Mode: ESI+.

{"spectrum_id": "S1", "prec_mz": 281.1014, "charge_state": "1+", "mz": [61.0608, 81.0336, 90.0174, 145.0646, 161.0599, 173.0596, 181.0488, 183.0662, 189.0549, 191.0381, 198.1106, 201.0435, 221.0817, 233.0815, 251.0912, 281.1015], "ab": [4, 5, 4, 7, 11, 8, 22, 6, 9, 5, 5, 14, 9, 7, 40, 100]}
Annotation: Ion formula probably C14H17O6+. This ion alone may not settle the call. Retention time: 0.5 min.
Assigned peaks: 81.0336: C5H5O+; 145.0646: C10H9O+; 161.0599: C10H9O2+; 173.0596: C11H9O2+; 181.0488: C9H9O4+; 189.0549: C11H9O3+ loss of C3H8O3; 221.0817: C12H13O4+ loss of C2H4O2; 233.0815: C13H13O4+ loss of CH4O2; 251.0912: C13H15O5+ loss of CH2O; 281.1015: C14H17O6+ (precursor)

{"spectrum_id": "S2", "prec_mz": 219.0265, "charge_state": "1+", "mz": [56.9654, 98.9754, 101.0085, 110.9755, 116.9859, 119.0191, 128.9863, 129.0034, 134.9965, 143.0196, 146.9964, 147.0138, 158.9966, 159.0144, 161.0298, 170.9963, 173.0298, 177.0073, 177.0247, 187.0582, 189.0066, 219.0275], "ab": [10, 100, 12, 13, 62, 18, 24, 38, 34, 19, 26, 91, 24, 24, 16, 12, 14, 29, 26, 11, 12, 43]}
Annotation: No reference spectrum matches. No formula scored well. Retention time: 0.3 min.

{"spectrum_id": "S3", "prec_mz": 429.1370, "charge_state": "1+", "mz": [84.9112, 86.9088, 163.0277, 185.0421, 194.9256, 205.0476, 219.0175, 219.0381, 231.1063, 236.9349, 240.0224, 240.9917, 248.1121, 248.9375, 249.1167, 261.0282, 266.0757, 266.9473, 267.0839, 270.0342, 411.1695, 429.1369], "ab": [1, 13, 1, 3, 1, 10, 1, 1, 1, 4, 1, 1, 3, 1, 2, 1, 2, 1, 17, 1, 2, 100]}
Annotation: Ion C17H26NaO11+, likely [M+Na]+ of C17H26O11; structure open. A better scan would help confirm this. Retention time: 0.3 min.
Assigned peaks: 185.0421: C6H10NaO5+; 205.0476: C9H10NaO4+; 267.0839: C11H16NaO6+; 429.1369: C17H26NaO11+ (precursor)
Ranked candidates for C17H26O11 [M+Na]+: COc1cc(C(O)C(O)CO)cc(OC)c1OC1OC(CO)C(O)C(O)C1O: 0.48; something else: 0.52

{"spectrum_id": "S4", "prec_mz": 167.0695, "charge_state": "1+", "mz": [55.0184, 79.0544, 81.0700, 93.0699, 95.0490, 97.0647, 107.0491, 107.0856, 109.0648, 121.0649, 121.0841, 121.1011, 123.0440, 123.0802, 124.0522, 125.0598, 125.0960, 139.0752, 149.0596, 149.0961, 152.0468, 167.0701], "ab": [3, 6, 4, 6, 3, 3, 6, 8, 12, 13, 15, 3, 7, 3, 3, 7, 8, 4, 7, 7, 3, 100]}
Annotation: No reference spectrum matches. No formula scored well. Losses from the precursor: H2O to 149.0596, C2H2O to 125.0598, CH2O2 to 121.0649, C2H2O3 to 93.0699. Fragments with one fitting formula: 139.0752 C8H11O2+, 125.0598 C7H9O2+, 123.0802 C8H11O+, 123.0440 C7H7O2+, 121.0649 C8H9O+, 109.0648 C7H9O+, 107.0856 C8H11+, 107.0491 C7H7O+, 97.0647 C6H9O+, 95.0490 C6H7O+, 93.0699 C7H9+, 81.0700 C6H9+, 79.0544 C6H7+. Retention time: 0.6 min.

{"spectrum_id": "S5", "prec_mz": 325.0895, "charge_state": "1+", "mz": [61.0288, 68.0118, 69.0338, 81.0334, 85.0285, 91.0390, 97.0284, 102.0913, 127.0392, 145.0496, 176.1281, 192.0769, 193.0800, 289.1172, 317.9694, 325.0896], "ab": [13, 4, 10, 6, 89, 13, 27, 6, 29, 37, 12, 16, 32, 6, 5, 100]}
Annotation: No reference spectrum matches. No formula scored well. Fragments with one fitting formula: 145.0496 C6H9O4+, 127.0392 C6H7O3+, 102.0913 C5H12NO+, 97.0284 C5H5O2+, 91.0390 C3H7O3+, 85.0285 C4H5O2+, 81.0334 C5H5O+, 69.0338 C4H5O+, 61.0288 C2H5O2+. Retention time: 0.5 min.

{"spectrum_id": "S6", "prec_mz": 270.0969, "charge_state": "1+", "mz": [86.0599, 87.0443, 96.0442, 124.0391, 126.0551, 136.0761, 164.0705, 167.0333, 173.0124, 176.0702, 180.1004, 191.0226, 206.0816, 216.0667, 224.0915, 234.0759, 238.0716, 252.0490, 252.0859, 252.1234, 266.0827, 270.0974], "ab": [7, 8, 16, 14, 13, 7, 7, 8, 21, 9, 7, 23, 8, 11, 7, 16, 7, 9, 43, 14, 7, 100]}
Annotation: Ion formula probably C12H16NO6+. Retention time: 0.5 min.
Assigned peaks: 86.0599: C4H8NO+; 87.0443: C4H7O2+; 96.0442: C5H6NO+; 124.0391: C6H6NO2+; 126.0551: C6H8NO2+; 136.0761: C8H10NO+; 164.0705: C9H10NO2+; 167.0333: C8H7O4+; 176.0702: C10H10NO2+ loss of C2H6O4; 206.0816: C11H12NO3+ loss of CH2O2 + H2O; 224.0915: C11H14NO4+ loss of CH2O2; 234.0759: C12H12NO4+ loss of 2 H2O; 238.0716: C11H12NO5+ loss of CH4O; 252.0859: C12H14NO5+ loss of H2O; 270.0974: C12H16NO6+ (precursor)

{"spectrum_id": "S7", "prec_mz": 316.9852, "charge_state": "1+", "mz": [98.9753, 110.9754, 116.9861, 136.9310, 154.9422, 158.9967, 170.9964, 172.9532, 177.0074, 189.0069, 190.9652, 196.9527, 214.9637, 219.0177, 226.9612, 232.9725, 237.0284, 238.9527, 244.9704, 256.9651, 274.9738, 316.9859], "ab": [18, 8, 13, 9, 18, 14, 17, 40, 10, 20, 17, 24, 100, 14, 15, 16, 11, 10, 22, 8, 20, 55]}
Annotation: Likely inorganic or metal-containing ion. Retention time: 0.4 min.

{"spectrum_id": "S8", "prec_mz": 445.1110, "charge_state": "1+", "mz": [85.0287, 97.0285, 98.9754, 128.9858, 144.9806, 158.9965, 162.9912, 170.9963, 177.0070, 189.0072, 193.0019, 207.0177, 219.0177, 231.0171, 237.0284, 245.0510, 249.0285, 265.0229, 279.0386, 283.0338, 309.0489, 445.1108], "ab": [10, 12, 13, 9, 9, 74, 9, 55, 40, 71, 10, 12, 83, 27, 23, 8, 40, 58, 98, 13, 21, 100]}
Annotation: Likely metal adduct ion. Retention time: 0.3 min.

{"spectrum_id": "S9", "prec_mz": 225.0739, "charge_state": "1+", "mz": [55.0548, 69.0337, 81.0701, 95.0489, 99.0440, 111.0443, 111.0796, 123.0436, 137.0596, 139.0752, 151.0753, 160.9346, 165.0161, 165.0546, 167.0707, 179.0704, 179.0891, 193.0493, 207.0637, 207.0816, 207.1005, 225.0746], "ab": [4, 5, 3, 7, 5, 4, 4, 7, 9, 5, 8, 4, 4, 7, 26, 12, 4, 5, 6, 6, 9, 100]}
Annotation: Ion formula probably C9H14NaO5+. This ion alone may not settle the call. Retention time: 0.5 min.
Assigned peaks: 55.0548: C4H7+; 69.0337: C4H5O+; 81.0701: C6H9+; 95.0489: C6H7O+; 99.0440: C5H7O2+; 111.0443: C6H7O2+; 111.0796: C7H11O+; 123.0436: C7H7O2+; 137.0596: C8H9O2+ loss of CH5NaO3; 139.0752: C8H11O2+ loss of CH3NaO3; 151.0753: C9H11O2+ loss of H3NaO3; 165.0161: C6H6NaO4+ loss of C3H8O; 165.0546: C9H9O3+ loss of H5NaO2; 167.0707: C9H11O3+ loss of H3NaO2; 207.0637: C9H12NaO4+ loss of H2O; 225.0746: C9H14NaO5+ (precursor)

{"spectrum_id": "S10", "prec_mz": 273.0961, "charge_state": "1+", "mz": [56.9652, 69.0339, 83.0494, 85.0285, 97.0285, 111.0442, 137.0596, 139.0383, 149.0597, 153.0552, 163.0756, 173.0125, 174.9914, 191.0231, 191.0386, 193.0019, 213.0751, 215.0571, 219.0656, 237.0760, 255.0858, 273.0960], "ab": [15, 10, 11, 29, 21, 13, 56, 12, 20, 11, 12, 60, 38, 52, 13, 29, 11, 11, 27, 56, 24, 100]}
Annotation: Reads as calcium adduct ion (CaC6H21N2O7+). Retention time: 0.4 min.

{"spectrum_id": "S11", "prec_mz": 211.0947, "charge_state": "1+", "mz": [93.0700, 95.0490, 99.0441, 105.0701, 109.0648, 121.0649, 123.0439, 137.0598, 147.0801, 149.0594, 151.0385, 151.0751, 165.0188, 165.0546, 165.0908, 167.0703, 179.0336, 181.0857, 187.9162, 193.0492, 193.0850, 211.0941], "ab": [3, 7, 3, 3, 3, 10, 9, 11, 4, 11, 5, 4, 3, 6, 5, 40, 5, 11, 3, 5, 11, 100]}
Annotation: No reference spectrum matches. No formula scored well. Losses from the precursor: H2O to 193.0850. Fragments with one fitting formula: 167.0703 C9H11O3+, 151.0385 C8H7O3+, 147.0801 C10H11O+, 137.0598 C8H9O2+, 123.0439 C7H7O2+, 121.0649 C8H9O+, 109.0648 C7H9O+, 99.0441 C5H7O2+, 95.0490 C6H7O+, 93.0700 C7H9+. Retention time: 0.6 min.

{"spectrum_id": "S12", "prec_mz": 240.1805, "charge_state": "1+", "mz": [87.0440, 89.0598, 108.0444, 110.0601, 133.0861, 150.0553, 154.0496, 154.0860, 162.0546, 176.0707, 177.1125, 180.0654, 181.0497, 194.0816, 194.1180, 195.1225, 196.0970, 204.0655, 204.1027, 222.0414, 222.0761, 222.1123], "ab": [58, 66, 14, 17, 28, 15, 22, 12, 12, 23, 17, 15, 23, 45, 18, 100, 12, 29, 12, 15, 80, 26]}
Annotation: Ion formula probably C10H26NO5+. Retention time: 0.5 min.

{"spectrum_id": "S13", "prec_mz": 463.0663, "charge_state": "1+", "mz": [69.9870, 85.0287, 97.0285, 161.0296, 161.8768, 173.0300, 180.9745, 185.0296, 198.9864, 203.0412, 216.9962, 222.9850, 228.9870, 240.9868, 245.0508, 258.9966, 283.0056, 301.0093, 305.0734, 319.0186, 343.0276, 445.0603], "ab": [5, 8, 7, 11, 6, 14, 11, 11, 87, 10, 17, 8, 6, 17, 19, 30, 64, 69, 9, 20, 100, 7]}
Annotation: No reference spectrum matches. No formula scored well. Fragments with one fitting formula: 97.0285 C5H5O2+, 85.0287 C4H5O2+. Retention time: 0.4 min.

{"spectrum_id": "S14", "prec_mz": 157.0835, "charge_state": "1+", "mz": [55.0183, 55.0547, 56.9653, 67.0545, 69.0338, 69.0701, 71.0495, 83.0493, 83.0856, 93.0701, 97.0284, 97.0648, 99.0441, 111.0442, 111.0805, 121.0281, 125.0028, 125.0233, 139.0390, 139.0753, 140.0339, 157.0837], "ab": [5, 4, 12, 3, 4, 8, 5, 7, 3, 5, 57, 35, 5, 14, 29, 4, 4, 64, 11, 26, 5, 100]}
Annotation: Ion formula probably C6H14NaO3+. The call may need more than this one scan. Retention time: 0.5 min.

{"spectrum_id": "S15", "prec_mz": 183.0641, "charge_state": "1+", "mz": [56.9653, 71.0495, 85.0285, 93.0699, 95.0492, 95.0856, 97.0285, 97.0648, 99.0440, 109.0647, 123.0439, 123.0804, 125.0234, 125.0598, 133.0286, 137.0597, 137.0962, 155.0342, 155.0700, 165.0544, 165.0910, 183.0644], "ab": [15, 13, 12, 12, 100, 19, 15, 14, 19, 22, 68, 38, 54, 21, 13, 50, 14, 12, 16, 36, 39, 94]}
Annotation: Ion C9H11O4+, likely [M+H]+ of C9H10O4; structure open. Retention time: 0.5 min.
Assigned peaks: 71.0495: C4H7O+; 85.0285: C4H5O2+ loss of C5H6O2; 93.0699: C7H9+ loss of C2H2O4; 95.0492: C6H7O+ loss of C3H4O3; 95.0856: C7H11+ loss of C2O4; 97.0285: C5H5O2+ loss of C4H6O2; 97.0648: C6H9O+ loss of C3H2O3; 99.0440: C5H7O2+ loss of C4H4O2; 109.0647: C7H9O+ loss of C2H2O3; 123.0439: C7H7O2+ loss of C2H4O2; 125.0234: C6H5O3+ loss of C3H6O; 125.0598: C7H9O2+ loss of C2H2O2; 133.0286: C8H5O2+ loss of CH6O2; 137.0597: C8H9O2+ loss of CH2O2; 155.0342: C7H7O4+ loss of C2H4; 155.0700: C8H11O3+ loss of CO; 165.0544: C9H9O3+ loss of H2O; 183.0644: C9H11O4+ (precursor)

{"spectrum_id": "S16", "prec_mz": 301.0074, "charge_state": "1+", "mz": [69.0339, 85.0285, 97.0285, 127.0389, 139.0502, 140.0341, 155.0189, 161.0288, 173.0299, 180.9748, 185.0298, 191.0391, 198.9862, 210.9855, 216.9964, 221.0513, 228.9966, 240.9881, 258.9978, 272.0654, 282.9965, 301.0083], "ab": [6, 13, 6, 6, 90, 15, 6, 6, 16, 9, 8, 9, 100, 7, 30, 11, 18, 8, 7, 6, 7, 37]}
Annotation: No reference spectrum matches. No formula scored well. Losses from the precursor: SO3 to 221.0513. Fragments with one fitting formula: 97.0285 C5H5O2+, 85.0285 C4H5O2+, 69.0339 C4H5O+. Retention time: 0.4 min.

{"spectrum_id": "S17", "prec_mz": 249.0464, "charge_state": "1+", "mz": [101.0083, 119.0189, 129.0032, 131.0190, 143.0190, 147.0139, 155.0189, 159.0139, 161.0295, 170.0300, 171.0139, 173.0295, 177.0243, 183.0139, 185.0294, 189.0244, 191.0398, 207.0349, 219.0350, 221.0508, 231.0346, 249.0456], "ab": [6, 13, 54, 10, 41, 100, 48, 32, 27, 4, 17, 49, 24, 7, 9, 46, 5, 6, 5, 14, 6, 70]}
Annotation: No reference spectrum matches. No formula scored well. Losses from the precursor: CO to 221.0508, C2H4O2 to 189.0244. Retention time: 0.3 min.

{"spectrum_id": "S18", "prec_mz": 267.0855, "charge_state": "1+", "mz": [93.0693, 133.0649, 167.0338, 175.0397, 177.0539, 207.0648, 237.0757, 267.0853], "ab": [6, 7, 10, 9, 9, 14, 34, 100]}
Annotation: Reads as calcium adduct ion (CaC7H19N2O6+). Retention time: 0.5 min.

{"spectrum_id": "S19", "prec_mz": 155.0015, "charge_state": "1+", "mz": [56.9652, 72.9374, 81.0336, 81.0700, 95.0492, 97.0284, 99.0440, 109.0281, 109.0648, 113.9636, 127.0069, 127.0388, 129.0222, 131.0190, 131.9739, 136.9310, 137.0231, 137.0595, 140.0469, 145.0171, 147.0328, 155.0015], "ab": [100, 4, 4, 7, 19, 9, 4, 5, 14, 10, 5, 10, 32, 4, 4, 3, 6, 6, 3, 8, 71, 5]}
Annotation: Reads as calcium adduct ion (CaC5H7O3+). Retention time: 0.4 min.

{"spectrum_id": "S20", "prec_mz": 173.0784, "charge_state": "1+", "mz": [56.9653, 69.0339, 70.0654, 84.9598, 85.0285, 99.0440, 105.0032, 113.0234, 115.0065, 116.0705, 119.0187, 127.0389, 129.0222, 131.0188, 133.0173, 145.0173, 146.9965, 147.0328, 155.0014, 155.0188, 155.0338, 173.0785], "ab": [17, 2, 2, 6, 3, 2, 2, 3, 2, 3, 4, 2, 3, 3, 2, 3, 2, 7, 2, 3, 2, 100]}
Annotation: Ion formula probably C6H14NaO4+. A better scan would help confirm this. Retention time: 0.4 min.

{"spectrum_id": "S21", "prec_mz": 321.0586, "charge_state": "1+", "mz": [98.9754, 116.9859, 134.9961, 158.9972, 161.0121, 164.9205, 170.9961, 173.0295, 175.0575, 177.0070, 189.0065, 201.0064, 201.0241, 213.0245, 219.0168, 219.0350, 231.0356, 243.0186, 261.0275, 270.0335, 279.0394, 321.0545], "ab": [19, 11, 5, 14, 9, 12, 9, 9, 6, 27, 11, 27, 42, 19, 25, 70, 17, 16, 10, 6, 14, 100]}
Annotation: Likely metal adduct ion. Retention time: 0.3 min.

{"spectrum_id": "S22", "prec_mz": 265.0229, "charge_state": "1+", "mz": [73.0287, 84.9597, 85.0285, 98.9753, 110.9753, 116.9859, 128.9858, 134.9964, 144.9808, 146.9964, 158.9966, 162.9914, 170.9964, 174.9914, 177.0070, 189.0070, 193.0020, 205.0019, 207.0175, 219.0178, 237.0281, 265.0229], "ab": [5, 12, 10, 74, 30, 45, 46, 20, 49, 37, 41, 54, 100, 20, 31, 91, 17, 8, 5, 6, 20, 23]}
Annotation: Reads as calcium adduct ion (CaC7H13O8+). Retention time: 0.3 min.

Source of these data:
Species: Homo sapiens
Mass spectrometer: Q Exactive
Preparation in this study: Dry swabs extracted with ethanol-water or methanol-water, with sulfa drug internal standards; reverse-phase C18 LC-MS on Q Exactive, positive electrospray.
Extract: ethanol-water (1:1)
Treatment: bacteriophage therapy with antibiotics
Material: nasal cavity swab
Time: day 11
Clinical group: Staphylococcus aureus device infection
Method: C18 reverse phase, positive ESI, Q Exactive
Study: Bacteriophage
Tags: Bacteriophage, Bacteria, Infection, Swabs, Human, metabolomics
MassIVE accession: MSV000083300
